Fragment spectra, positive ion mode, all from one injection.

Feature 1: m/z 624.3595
81.0706:5 (C6H9+)
95.0861:6 (C7H11+)
109.1017:7 (C8H13+)
121.1012:5 (C9H13+)
127.0390:5 (C6H7O3+)
135.1167:8 (C10H15+)
149.1324:27 (C11H17+)
163.1484:6 (C12H19+)
189.1640:4 (C14H21+)
277.2531:10 (C19H33O+)
287.2350:8
293.2474:9 (C19H33O2+)
305.2472:100 (C20H33O2+)
323.2578:26 (C20H35O3+)
What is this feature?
Tentative composition C27H55NNaO13+. Another ion of the same compound would help confirm this. Estimated probability 0.50. Eluted at 5.7 min.

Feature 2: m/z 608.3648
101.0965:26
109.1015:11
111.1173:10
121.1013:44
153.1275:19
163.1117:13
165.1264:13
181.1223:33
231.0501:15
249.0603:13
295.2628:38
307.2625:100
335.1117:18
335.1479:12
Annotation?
Low-mass fragments fit 163.1117 C11H15O+, 153.1275 C10H17O+, 121.1013 C9H13+, 111.1173 C8H15+, 109.1015 C8H13+, 101.0965 C6H13O+. Formula: undetermined. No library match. Eluted at 6.2 min.

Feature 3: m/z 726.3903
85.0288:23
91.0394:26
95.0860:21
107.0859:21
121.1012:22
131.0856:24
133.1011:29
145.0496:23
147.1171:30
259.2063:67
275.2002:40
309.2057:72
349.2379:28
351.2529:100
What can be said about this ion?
Tentative formulas, best first: C33H60NO16+ (score 0.83, explains 100%). Top candidate: [M+NH4]+ of C33H56O16. If C33H60NO16+: fragment formulas: 351.2529 C21H35O4+, 349.2379 C21H33O4+, 309.2057 C18H29O4+, 275.2002 C18H27O2+, 259.2063 C18H27O+, 147.1171 C11H15+, 145.0496 C6H9O4+, 133.1011 C10H13+, 131.0856 C10H11+, 121.1012 C9H13+, 107.0859 C8H11+, 95.0860 C7H11+, 91.0394 C3H7O3+, 85.0288 C4H5O2+. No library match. Eluted at 6.4 min.

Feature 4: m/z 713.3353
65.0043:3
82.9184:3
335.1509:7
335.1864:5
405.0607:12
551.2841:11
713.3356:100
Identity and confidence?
Tentative composition C33H54NaO15+. Eluted at 6.6 min.

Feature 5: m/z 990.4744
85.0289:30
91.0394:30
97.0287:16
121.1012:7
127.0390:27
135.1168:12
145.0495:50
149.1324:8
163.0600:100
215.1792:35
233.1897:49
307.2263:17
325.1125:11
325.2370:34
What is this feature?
Low-mass fragments fit 149.1324 C11H17+, 135.1168 C10H15+, 127.0390 C6H7O3+, 121.1012 C9H13+, 97.0287 C5H5O2+, 91.0394 C3H7O3+, 85.0289 C4H5O2+. Formula: undetermined. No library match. Eluted at 6.4 min.

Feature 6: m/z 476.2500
85.0287:4
95.0859:4 (C7H11+)
97.0286:3
105.0184:4 (C3H5O4+)
107.0858:3
121.1012:4 (C9H13+)
127.0391:10 (C6H7O3+)
145.0495:7 (C6H9O4+)
165.1275:3
175.1480:23 (C13H19+)
177.1637:100 (C13H21+)
193.1224:12 (C12H17O2+)
211.1325:6 (C12H19O3+)
231.0493:4
Annotation?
Ion C22H38NO10+, likely [M+NH4]+ of C22H34O10; structure open. Estimated probability 0.81. Eluted at 5.8 min.

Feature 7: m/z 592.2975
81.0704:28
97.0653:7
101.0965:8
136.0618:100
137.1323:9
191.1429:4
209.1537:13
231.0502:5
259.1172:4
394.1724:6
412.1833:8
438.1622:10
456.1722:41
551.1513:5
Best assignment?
Low-mass fragments fit 137.1323 C10H17+, 136.0618 C5H6N5+, 101.0965 C6H13O+, 97.0653 C6H9O+, 81.0704 C6H9+. Commonly read as 136.0618 (protonated adenine), though other structures fit. Formula: undetermined. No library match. Eluted at 5.8 min.

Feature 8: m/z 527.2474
109.0289:2
135.1169:2
203.0528:2
211.1688:2
261.1076:1
299.1100:37 (C12H20NaO7+)
349.2703:2
355.1726:6 (C16H28NaO7+ loss of C8H12O4)
375.1255:8 (C14H24NaO10+ loss of C10H16O)
433.2176:2
451.2302:67 (C22H36NaO8+ loss of C2H4O3)
483.2574:5 (C23H40NaO9+ loss of CO2)
509.2346:2
527.2460:100 (C24H40NaO11+ (precursor))
Annotation?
Tentative composition C24H40NaO11+. This scan alone may not settle the call. Estimated probability 0.89. Eluted at 5.5 min.

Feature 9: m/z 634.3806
60.0451:31 (C2H6NO+)
85.0286:7 (C4H5O2+)
116.1071:100 (C6H14NO+)
127.0391:7 (C6H7O3+)
278.2469:15
296.2585:18 (C18H34NO2+)
314.2695:13 (C18H36NO3+)
335.0887:8
335.1240:10
350.3070:7 (C22H40NO2+)
368.3169:22 (C22H42NO3+)
386.3279:41 (C22H44NO4+)
590.3909:7 (C30H56NO10+ loss of CO2)
634.3798:62 (C31H56NO12+ (precursor))
What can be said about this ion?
Tentative composition C31H56NO12+. Another ion of the same compound would help confirm this. Estimated probability 0.54. Eluted at 5.7 min.

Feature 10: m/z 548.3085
81.0704:28 (C6H9+)
95.0859:3
97.0650:5 (C6H9O+)
136.0617:12
137.1325:11 (C10H17+)
232.1188:8 (C10H18NO5+)
241.1074:8 (C12H17O5+)
250.1295:14 (C10H20NO6+)
259.1172:4
335.1239:8
335.1628:5
376.1602:14 (C16H26NO9+ loss of C10H20O2)
394.1719:38 (C16H28NO10+ loss of C10H18O)
412.1823:100 (C16H30NO11+ loss of C10H16)
Best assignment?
Tentative composition C26H46NO11+. This scan alone may not settle the call. Estimated probability 0.71. Eluted at 5.9 min.

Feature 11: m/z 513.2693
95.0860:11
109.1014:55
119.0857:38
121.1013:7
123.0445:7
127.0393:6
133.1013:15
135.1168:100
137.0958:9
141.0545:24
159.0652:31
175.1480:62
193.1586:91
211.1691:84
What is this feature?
Tentative formulas, best first: C26H41O10+ (score 0.87, explains 100%). If C26H41O10+: fragments: 211.1691 C13H23O2+, 193.1586 C13H21O+, 175.1480 C13H19+, 159.0652 C7H11O4+, 141.0545 C7H9O3+, 137.0958 C9H13O+, 135.1168 C10H15+, 133.1013 C10H13+, 127.0393 C6H7O3+, 123.0445 C7H7O2+, 121.1013 C9H13+, 119.0857 C9H11+, 109.1014 C8H13+, 95.0860 C7H11+. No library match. Eluted at 6.1 min.

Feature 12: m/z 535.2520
175.1480:4
203.0526:23 (C6H12NaO6+)
341.0841:6 (C13H18NaO9+ loss of C13H22O)
343.0997:100 (C13H20NaO9+ loss of C13H20O)
395.2014:6
459.1622:13
517.2399:6 (C26H38NaO9+ loss of H2O)
535.2504:41 (C26H40NaO10+ (precursor))
Which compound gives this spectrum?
Tentative composition C26H40NaO10+. This scan alone may not settle the call. Estimated probability 0.84. Eluted at 5.7 min.

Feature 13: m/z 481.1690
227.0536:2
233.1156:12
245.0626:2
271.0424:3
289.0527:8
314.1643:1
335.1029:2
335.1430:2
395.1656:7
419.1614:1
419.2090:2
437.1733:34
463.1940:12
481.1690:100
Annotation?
Ion C21H30NaO11+, likely [M+Na]+ of C21H30O11; structure open. Eluted at 5.6 min.

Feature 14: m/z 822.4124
81.0704:64 (C6H9+)
82.9124:5
127.0389:15 (C6H7O3+)
137.1325:100 (C10H17+)
145.0496:13 (C6H9O4+)
231.0497:23 (C9H11O7+)
249.0602:36 (C9H13O8+)
266.0881:4 (C9H16NO8+)
284.0974:6 (C9H18NO9+)
335.1368:7
335.1718:7 (C15H27O8+)
335.2133:5
746.2118:4
754.2357:4
What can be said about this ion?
Tentative composition C38H64NO18+. Estimated probability 0.58. Eluted at 6.0 min.

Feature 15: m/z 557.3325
81.0705:12 (C6H9+)
83.0498:9 (C5H7O+)
85.0290:17 (C4H5O2+)
95.0859:14 (C7H11+)
105.0185:8 (C3H5O4+)
109.1015:8 (C8H13+)
123.1169:15 (C9H15+)
127.0389:22 (C6H7O3+)
137.1325:10 (C10H17+)
145.0497:10 (C6H9O4+)
291.2678:18 (C20H35O+)
309.2787:100 (C20H37O2+)
335.1049:10
335.1450:11
Identity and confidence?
The ion is C29H49O10+. This scan alone may not settle the call. Estimated probability 0.94. Eluted at 6.0 min.

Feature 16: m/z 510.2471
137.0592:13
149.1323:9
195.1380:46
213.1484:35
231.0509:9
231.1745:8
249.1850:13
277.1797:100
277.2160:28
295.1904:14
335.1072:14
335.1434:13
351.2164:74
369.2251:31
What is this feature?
Low-mass fragments fit 149.1323 C11H17+. Formula: undetermined. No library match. Eluted at 5.5 min.

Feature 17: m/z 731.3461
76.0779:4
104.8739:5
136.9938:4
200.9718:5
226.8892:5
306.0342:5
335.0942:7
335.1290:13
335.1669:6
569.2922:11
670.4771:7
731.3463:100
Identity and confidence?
Tentative composition C35H55O16+. Another ion of the same compound would help confirm this. Eluted at 5.8 min.

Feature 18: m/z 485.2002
176.1037:3
270.1449:3
313.2736:11
381.1875:11 (C18H30NaO7+ loss of C3H4O4)
394.0497:3
425.1777:100 (C19H30NaO9+ loss of C2H4O2)
Best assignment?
Tentative composition C21H34NaO11+. This scan alone may not settle the call. Estimated probability 0.64. Eluted at 5.9 min.

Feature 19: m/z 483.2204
203.0533:3
209.1541:11 (C13H21O2+)
271.0786:100 (C10H16NaO7+)
311.2581:7 (C19H35O3+ loss of C3HNaO7)
347.0945:31 (C12H20NaO10+ loss of C10H16)
402.0607:2
407.2036:81 (C20H32NaO7+ loss of C2H4O3)
439.2310:4
483.2195:74 (C22H36NaO10+ (precursor))
Which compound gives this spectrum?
Ion C22H36NaO10+, likely [M+Na]+ of C22H36O10; structure open. Estimated probability 0.71. Eluted at 6.4 min.

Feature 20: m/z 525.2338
67.0549:42 (C5H7+)
69.0341:28 (C4H5O+)
81.0706:29 (C6H9+)
85.0288:49 (C4H5O2+)
107.0494:26 (C7H7O+)
109.0286:42 (C6H5O2+)
109.1015:100 (C8H13+)
127.0392:67 (C6H7O3+)
133.0648:59 (C9H9O+)
259.1692:53 (C17H23O2+)
345.1699:56 (C20H25O5+ loss of C6H12O6)
363.1800:49 (C20H27O6+ loss of C6H10O5)
433.1305:29
525.2308:53 (C26H37O11+ (precursor))
What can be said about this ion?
Tentative composition C26H37O11+. Estimated probability 0.82. Eluted at 5.5 min.

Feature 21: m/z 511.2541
107.0857:7 (C8H11+)
123.0440:6 (C7H7O2+)
133.1011:71 (C10H13+)
137.0961:31 (C9H13O+)
141.0544:19 (C7H9O3+)
149.1324:8 (C11H17+)
159.0652:27 (C7H11O4+)
173.1325:8 (C13H17+)
191.1429:100 (C13H19O+)
209.1540:9 (C13H21O2+)
289.0534:15
335.1414:7
341.0846:8
511.2544:15 (C26H39O10+ (precursor))
What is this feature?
Ion C26H39O10+, likely [M+H]+ of C26H38O10; structure open. This scan alone may not settle the call. Estimated probability 0.75. Eluted at 6.0 min.
Ranked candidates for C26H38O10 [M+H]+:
- CC1(COC2OC(COC(=O)CC(=O)O)C(O)C(O)C2O)CCCC2(C)C3CCC(=O)C=C3CCC12 (in silico) 0.11
- something else 0.89

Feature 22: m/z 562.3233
81.0708:3
82.9174:3
95.0859:8 (C7H11+)
109.1014:7 (C8H13+)
119.0856:13 (C9H11+)
133.1015:11 (C10H13+)
135.1168:7 (C10H15+)
137.0962:5 (C9H13O+)
141.0543:4
151.1480:4
159.0650:7 (C7H11O4+)
175.1481:100 (C13H19+)
193.1587:31 (C13H21O+)
335.1317:7
What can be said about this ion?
Ion C27H48NO11+, likely [M+NH4]+ of C27H44O11; structure open. Estimated probability 0.76. Eluted at 5.8 min.

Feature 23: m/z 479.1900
85.0289:5 (C4H5O2+)
93.0703:4
105.0185:7 (C3H5O4+)
107.0858:6 (C8H11+)
108.0893:4
127.0389:6 (C6H7O3+)
135.1168:100 (C10H15+)
136.1201:84
145.0497:4 (C6H9O4+)
153.1274:3
289.0527:37 (C9H14NaO9+ loss of C13H18O)
384.1729:5
435.2009:5 (C21H32NaO8+ loss of CO2)
479.1890:76 (C22H32NaO10+ (precursor))
What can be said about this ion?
Tentative composition C22H32NaO10+. This scan alone may not settle the call. Estimated probability 0.78. Eluted at 5.6 min.

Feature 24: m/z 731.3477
201.0361:7
257.0632:8 (C9H14NaO7+)
317.0841:12 (C11H18NaO9+)
319.1003:11 (C11H20NaO9+)
347.0954:14 (C12H20NaO10+)
363.0894:8 (C12H20NaO11+)
421.1314:8 (C15H26NaO12+)
443.1844:5
493.1503:5
593.2399:4
605.2412:100 (C25H42NaO15+ loss of C8H14O)
613.3582:19
645.2706:4
713.3334:12
What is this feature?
Tentative composition C33H56NaO16+. Estimated probability 0.69. Eluted at 6.5 min.

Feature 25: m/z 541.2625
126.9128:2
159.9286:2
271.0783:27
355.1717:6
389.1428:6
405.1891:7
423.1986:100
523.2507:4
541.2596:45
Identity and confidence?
Tentative composition C27H41O11+. This scan alone may not settle the call. Eluted at 5.9 min.

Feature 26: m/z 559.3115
57.0707:8 (C4H9+)
83.0862:8 (C6H11+)
95.0861:10 (C7H11+)
101.0964:26 (C6H13O+)
109.1015:57 (C8H13+)
119.0856:35 (C9H11+)
127.0393:8 (C6H7O3+)
133.1013:14 (C10H13+)
135.1168:92 (C10H15+)
137.0963:10 (C9H13O+)
175.1482:59 (C13H19+)
193.1585:93 (C13H21O+)
211.1691:100 (C13H23O2+)
231.0493:16 (C9H11O7+)
Annotation?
Tentative composition C28H47O11+. Another ion of the same compound would help confirm this. Estimated probability 0.80. Eluted at 6.6 min.

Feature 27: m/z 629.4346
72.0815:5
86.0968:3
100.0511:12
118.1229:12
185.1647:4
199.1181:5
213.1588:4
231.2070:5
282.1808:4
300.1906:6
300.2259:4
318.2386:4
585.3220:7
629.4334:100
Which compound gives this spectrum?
Low-mass fragments fit 118.1229 C6H16NO+, 86.0968 C5H12N+, 72.0815 C4H10N+. Commonly read as 86.0968 (leucine or isoleucine immonium), though other structures fit. Formula: undetermined. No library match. Eluted at 5.4 min.

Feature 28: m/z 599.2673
81.0703:3
141.0525:4
169.0473:10 (C6H10NaO4+)
213.0719:6
281.1000:7 (C12H18NaO6+)
299.1090:17
325.1251:11 (C14H22NaO7+)
355.1357:4
427.1938:7 (C19H32NaO9+ loss of C8H12O4)
481.2025:8
505.2411:5 (C25H38NaO9+ loss of C2H6O4)
523.2513:100 (C25H40NaO10+ loss of C2H4O3)
555.2730:6
599.2654:84 (C27H44NaO13+ (precursor))
What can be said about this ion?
Tentative composition C27H44NaO13+. Estimated probability 0.61. Eluted at 5.9 min.

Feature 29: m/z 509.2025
91.9584:3
97.0288:5 (C5H5O2+)
99.0079:4 (C4H3O3+)
109.0289:4
123.0442:20 (C7H7O2+)
127.0386:8 (C6H7O3+)
141.0546:63 (C7H9O3+)
159.0651:100 (C7H11O4+)
161.0963:4 (C11H13O+)
189.0908:49 (C12H13O2+)
207.1015:16 (C12H15O3+)
214.8247:3
231.1021:3
285.0981:4
What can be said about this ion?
Tentative composition C25H33O11+. Estimated probability 0.79. Eluted at 6.3 min.

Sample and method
Organism or sample type: Levisticum officinale
Mass spectrometer: Orbitrap Fusion
Sample: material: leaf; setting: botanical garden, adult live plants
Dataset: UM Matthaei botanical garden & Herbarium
